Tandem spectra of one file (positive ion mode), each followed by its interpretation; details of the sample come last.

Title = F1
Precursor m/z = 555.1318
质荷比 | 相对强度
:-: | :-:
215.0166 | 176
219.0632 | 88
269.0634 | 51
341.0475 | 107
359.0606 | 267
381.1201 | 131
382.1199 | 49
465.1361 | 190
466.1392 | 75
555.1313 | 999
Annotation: Best ion formula, uncertain: C22H28NaO15+. Estimated probability 0.80. It comes off at 224 s.
Annotated peaks: 215.0166 C6H8NaO7+; 219.0632 C10H12NaO4+; 269.0634 C10H14NaO7+; 341.0475 C12H14NaO10+; 381.1201 C18H21O9+ (C4H7NaO6 lost); 465.1361 C20H26NaO11+ (C2H2O4 lost); 555.1313 C22H28NaO15+ (precursor)

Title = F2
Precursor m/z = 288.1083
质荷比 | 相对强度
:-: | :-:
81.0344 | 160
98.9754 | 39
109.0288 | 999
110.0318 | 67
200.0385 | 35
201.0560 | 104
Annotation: Best ion formula, uncertain: C12H18NO7+. Estimated probability 0.71. It comes off at 230 s.
Annotated peaks: 81.0344 C5H5O+; 109.0288 C6H5O2+ (C6H13NO5 lost)

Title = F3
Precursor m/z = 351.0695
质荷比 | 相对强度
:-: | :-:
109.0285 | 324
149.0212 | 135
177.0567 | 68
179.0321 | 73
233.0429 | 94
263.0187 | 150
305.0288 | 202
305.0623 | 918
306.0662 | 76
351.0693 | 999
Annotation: Best ion formula, uncertain: C14H16NaO9+. It comes off at 231 s.

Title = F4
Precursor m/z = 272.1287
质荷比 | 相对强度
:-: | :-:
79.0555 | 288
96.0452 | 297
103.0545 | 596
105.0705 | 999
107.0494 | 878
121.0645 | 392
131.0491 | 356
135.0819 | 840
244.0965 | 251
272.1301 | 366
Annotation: Best ion formula, uncertain: C16H18NO3+. Estimated probability 0.80. It comes off at 232 s.
Annotated peaks: 96.0452 C5H6NO+ (C11H12O2 lost); 103.0545 C8H7+ (C8H11NO3 lost); 105.0705 C8H9+ (C8H9NO3 lost); 107.0494 C7H7O+ (C9H11NO2 lost); 121.0645 C8H9O+ (C8H9NO2 lost); 131.0491 C9H7O+ (C7H11NO2 lost); 244.0965 C14H14NO3+ (C2H4 lost); 272.1301 C16H18NO3+ (precursor)

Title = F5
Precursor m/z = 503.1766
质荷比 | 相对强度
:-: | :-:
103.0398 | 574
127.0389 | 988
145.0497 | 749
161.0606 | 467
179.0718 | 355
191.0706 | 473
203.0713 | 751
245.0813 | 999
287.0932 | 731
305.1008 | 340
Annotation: Ion C22H31O13+, likely [M+H]+ of C22H30O13; structure open. Estimated probability 0.76. It comes off at 236 s.
Annotated peaks: 103.0398 C4H7O3+; 127.0389 C6H7O3+; 145.0497 C6H9O4+; 161.0606 C10H9O2+; 191.0706 C11H11O3+; 203.0713 C12H11O3+; 245.0813 C14H13O4+

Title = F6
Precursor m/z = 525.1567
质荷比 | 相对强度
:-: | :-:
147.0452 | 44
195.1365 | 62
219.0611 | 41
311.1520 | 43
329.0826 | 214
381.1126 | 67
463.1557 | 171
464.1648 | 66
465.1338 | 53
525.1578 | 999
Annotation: Best ion formula, uncertain: C22H30NaO13+. This ion alone may not settle the call. It comes off at 236 s.

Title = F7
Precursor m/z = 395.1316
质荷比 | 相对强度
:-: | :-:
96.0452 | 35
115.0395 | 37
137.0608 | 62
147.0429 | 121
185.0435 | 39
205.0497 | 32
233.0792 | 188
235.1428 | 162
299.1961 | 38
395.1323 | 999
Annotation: Best ion formula, uncertain: C17H24NaO9+. Estimated probability 0.75. It comes off at 238 s.
Annotated peaks: 115.0395 C5H7O3+; 137.0608 C8H9O2+; 147.0429 C7H8NaO2+; 185.0435 C6H10NaO5+; 205.0497 C11H9O4+ (C6H15NaO5 lost); 233.0792 C11H14NaO4+ (C6H10O5 lost); 395.1323 C17H24NaO9+ (precursor)

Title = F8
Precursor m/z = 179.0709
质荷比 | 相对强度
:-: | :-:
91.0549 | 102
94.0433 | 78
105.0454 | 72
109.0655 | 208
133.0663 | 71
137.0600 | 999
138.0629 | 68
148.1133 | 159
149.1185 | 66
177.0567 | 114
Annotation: Ion C10H11O3+, likely [M+H]+ of C10H10O3; structure open. A better scan would help confirm this. Estimated probability 0.86. It comes off at 238 s.
Annotated peaks: 91.0549 C7H7+ (C3H4O3 lost); 109.0655 C7H9O+ (C3H2O2 lost); 137.0600 C8H9O2+ (C2H2O lost)
Candidates for C10H10O3 [M+H]+, with the chance of each: Coniferyl aldehyde, COc1cc(C=CC=O)ccc1O 0.13; 3-(3-hydroxy-4-methoxyphenyl)prop-2-enal, COc1ccc(C=CC=O)cc1O 0.13; 3-(2-hydroxy-3-methoxyphenyl)prop-2-enal, COc1cccc(C=CC=O)c1O 0.05; 3-(3-hydroxy-2-methoxyphenyl)prop-2-enal, COc1c(O)cccc1C=CC=O 0.03; something else 0.66

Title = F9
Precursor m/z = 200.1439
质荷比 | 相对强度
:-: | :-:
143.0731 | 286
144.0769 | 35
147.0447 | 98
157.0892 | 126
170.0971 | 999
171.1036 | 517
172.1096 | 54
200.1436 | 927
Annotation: Best ion formula, uncertain: C14H18N+. The call may need more than this one scan. Estimated probability 0.84. It comes off at 244 s.
Annotated peaks: 143.0731 C10H9N+•; 157.0892 C11H11N+•; 170.0971 C12H12N+ (C2H6 lost); 200.1436 C14H18N+ (precursor)

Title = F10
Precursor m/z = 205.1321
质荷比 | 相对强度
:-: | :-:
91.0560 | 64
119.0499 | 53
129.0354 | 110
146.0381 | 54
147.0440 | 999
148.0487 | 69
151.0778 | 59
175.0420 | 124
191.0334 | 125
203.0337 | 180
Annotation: Best ion formula, uncertain: C10H18N2NaO+. This ion alone may not settle the call. Some main peaks are unassigned, so the spectrum may be mixed. It comes off at 247 s.

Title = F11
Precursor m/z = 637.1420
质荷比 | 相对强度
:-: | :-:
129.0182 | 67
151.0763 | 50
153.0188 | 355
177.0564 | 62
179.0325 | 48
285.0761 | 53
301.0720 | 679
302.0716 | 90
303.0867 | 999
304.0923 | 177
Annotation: Best ion formula, uncertain: C28H29O17+. Estimated probability 0.57. It comes off at 250 s.
Annotated peaks: 129.0182 C5H5O4+; 151.0763 C9H11O2+; 153.0188 C7H5O4+; 285.0761 C16H13O5+; 301.0720 C16H13O6+; 303.0867 C16H15O6+

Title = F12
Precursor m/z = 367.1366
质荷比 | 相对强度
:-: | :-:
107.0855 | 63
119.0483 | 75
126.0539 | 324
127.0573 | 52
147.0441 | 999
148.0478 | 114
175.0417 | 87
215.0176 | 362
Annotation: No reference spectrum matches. No confident formula. Small ions: 107.0855 C8H11+. It comes off at 254 s.

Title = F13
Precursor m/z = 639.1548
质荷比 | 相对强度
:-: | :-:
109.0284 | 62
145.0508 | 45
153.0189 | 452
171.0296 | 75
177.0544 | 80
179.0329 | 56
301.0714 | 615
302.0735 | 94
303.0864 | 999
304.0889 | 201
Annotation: Best ion formula, uncertain: C28H31O17+. Estimated probability 0.58. It comes off at 256 s.
Annotated peaks: 109.0284 C6H5O2+; 145.0508 C6H9O4+; 153.0189 C7H5O4+; 171.0296 C7H7O5+; 177.0544 C10H9O3+; 301.0714 C16H13O6+; 303.0864 C16H15O6+

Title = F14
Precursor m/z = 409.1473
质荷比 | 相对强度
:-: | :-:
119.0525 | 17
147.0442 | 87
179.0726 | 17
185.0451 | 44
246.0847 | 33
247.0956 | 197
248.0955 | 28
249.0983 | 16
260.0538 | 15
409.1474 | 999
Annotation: Ion C18H26NaO9+, likely [M+Na]+ of C18H26O9; structure open. Estimated probability 0.73. It comes off at 259 s.
Annotated peaks: 147.0442 C9H7O2+; 185.0451 C8H9O5+; 247.0956 C12H16NaO4+ (C6H10O5 lost); 409.1474 C18H26NaO9+ (precursor)

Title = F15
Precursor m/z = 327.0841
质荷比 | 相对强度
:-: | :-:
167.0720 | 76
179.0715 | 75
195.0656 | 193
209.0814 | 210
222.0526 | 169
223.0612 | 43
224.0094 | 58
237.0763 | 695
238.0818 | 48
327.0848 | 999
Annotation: Tentatively Oxypeucedanin, CC(C)(O)C(O)COc1c2ccoc2cc2oc(=O)ccc12 or a related isomer (C16H16O6, [M+Na]+). Estimated probability 0.55. It comes off at 261 s.
Annotated peaks: 179.0715 C10H11O3+ (C6H5NaO3 lost); 195.0656 C10H11O4+ (C6H5NaO2 lost); 209.0814 C11H13O4+ (C5H3NaO2 lost); 222.0526 C11H10O5+•; 223.0612 C11H11O5+ (C5H5NaO lost); 237.0763 C12H13O5+ (C4H3NaO lost); 327.0848 C16H16NaO6+ (precursor)
Candidates for C16H16O6 [M+Na]+, with the chance of each: Heraclenol, CC(C)(O)C(O)COc1c2occc2cc2ccc(=O)oc12 0.26; Oxypeucedanin, CC(C)(O)C(O)COc1c2ccoc2cc2oc(=O)ccc12 0.17; something else 0.57

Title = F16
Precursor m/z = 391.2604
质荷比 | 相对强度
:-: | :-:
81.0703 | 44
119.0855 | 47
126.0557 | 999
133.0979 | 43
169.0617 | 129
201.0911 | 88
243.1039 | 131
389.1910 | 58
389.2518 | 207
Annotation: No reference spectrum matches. Formula candidates: C22H35N2O4+ (68% of fragment height). If right, neutral C22H34N2O4, [M+H]+. If C22H35N2O4+: main product ions: 201.0911 C13H13O2+, 169.0617 C7H9N2O3+, 133.0979 C5H13N2O2+, 126.0557 C6H8NO2+, 119.0855 C9H11+, 81.0703 C6H9+. It comes off at 281 s.

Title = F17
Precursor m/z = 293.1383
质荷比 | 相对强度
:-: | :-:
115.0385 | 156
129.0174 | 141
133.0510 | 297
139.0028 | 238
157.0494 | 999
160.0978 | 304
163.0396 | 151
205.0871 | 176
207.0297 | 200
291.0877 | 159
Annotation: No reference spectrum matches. No confident formula. Small ions: 160.0978 C7H14NO3+, 115.0385 C5H7O3+. It comes off at 287 s.

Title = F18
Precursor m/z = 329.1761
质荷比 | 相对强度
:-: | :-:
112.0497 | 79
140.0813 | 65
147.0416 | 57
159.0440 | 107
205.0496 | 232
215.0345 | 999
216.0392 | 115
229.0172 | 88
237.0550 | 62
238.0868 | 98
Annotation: Best ion formula, uncertain: C20H25O4+. Estimated probability 0.65. It comes off at 294 s.
Annotated peaks: 159.0440 C10H7O2+ (C10H18O2 lost); 205.0496 C11H9O4+ (C9H16 lost); 215.0345 C12H7O4+ (C8H18 lost)

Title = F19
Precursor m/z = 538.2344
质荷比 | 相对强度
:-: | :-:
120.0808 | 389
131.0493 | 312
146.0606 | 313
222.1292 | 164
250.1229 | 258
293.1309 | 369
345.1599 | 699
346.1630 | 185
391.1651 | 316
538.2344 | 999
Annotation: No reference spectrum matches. No confident formula. Small ions: 120.0808 C8H10N+. It comes off at 295 s.

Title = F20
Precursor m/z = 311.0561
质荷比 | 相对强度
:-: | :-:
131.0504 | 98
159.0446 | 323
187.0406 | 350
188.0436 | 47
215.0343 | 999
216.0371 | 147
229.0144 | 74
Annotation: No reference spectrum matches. No confident formula. It comes off at 296 s.

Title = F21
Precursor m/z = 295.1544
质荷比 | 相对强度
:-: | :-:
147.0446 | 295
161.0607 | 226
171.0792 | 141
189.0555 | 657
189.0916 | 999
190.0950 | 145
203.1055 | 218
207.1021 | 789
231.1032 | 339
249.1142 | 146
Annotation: Best ion formula, uncertain: C16H23O5+. Estimated probability 0.70. It comes off at 302 s.
Annotated peaks: 147.0446 C9H7O2+ (C7H16O3 lost); 161.0607 C10H9O2+ (C6H14O3 lost); 189.0916 C12H13O2+ (C4H10O3 lost); 207.1021 C12H15O3+ (C4H8O2 lost); 231.1032 C14H15O3+ (C2H8O2 lost)

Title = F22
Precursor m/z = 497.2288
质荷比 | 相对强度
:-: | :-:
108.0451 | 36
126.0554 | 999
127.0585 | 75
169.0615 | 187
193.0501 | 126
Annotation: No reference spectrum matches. No confident formula. Small ions: 169.0615 C7H9N2O3+, 126.0554 C6H8NO2+. It comes off at 308 s.

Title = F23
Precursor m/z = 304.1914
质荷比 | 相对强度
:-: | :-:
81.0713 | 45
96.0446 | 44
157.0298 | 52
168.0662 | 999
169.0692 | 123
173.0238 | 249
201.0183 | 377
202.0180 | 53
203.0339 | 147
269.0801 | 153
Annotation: Best ion formula, uncertain: C18H26NO3+. Some main peaks are unassigned, so the spectrum may be mixed. It comes off at 308 s.

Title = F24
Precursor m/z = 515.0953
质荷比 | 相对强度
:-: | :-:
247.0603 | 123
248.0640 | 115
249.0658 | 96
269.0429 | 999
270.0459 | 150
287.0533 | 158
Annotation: Tentatively Isopimpinellin, COc1c2ccoc2c(OC)c2oc(=O)ccc12 (C13H10O5, [2M+Na]+). This ion alone may not settle the call. Estimated probability 0.51. It comes off at 313 s.
Annotated peaks: 247.0603 C13H11O5+; 269.0429 C13H10NaO5+; 287.0533 C13H12NaO6+

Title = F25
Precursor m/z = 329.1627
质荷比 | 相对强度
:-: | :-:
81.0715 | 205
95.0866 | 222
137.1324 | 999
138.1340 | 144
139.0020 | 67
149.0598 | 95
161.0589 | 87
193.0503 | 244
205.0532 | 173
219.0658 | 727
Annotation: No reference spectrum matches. Formula candidates: C15H26N2O4P+ (57% of fragment height). Small ions: 137.1324 C10H17+, 95.0866 C7H11+. It comes off at 329 s.

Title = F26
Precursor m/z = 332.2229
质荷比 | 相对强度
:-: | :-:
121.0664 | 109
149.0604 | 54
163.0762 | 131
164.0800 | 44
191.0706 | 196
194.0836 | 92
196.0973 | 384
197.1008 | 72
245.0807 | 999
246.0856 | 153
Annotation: Best ion formula, uncertain: C20H30NO3+. Some main peaks are unassigned, so the spectrum may be mixed. It comes off at 338 s.

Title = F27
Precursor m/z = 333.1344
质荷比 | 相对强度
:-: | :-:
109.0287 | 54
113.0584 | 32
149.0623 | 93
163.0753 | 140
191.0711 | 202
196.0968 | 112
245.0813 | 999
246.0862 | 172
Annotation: Best ion formula, uncertain: C18H21O6+. This ion alone may not settle the call. Estimated probability 0.77. It comes off at 339 s.
Annotated peaks: 109.0287 C6H5O2+; 163.0753 C10H11O2+ (C8H10O4 lost); 191.0711 C11H11O3+ (C7H10O3 lost); 245.0813 C14H13O4+ (C4H8O2 lost)

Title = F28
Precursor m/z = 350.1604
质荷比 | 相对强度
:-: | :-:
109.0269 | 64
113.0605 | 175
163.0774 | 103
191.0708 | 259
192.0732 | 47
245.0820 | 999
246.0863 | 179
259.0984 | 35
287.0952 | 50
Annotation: Best ion formula, uncertain: C18H24NO6+. Estimated probability 0.79. It comes off at 340 s.
Annotated peaks: 113.0605 C6H9O2+; 191.0708 C11H11O3+ (C7H13NO3 lost); 245.0820 C14H13O4+ (C4H11NO2 lost)

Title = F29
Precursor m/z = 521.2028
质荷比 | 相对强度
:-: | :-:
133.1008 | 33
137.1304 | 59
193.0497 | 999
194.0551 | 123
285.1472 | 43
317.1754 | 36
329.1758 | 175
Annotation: Tentatively cypellocarpin C, Cc1cc(=O)c2c(O)cc(OC3OC(COC(=O)C4=CCC(C(C)(C)O)CC4)C(O)C(O)C3O)cc2o1 or a related isomer (C26H32O11, [M+H]+). Estimated probability 0.55. It comes off at 358 s.
Annotated peaks: 193.0497 C10H9O4+; 329.1758 C20H25O4+ (C6H8O7 lost)
Candidates for C26H32O11 [M+H]+, with the chance of each: cypellocarpin C, Cc1cc(=O)c2c(O)cc(OC3OC(COC(=O)C4=CCC(C(C)(C)O)CC4)C(O)C(O)C3O)cc2o1 0.32; Eucamalduside A, C=CC(C)(O)CCC=C(C)C(=O)OCC1OC(Oc2cc(O)c3c(=O)cc(C)oc3c2)C(O)C(O)C1O 0.07; Cc1coc2cc(OC3OC(COC(=O)C4=CCC(C(C)(C)O)CC4)C(O)C(O)C3O)cc(O)c2c1=O 0.05; something else 0.56

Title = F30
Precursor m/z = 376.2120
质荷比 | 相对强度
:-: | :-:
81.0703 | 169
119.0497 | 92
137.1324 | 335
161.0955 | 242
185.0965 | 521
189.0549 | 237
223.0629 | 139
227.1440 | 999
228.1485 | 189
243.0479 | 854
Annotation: Best ion formula, uncertain: C21H30NO5+. This ion alone may not settle the call. Estimated probability 0.50. It comes off at 368 s.
Annotated peaks: 81.0703 C6H9+; 119.0497 C8H7O+; 137.1324 C10H17+; 185.0965 C13H13O+ (C8H17NO4 lost); 189.0549 C11H9O3+ (C10H21NO2 lost); 227.1440 C16H19O+ (C5H11NO4 lost)

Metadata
Source given for the study: food metagenome
Instrument: maXis
Material: dried lemon
Method: dilution 1x
Dataset: GFOP - subsets - Qemistree
Repository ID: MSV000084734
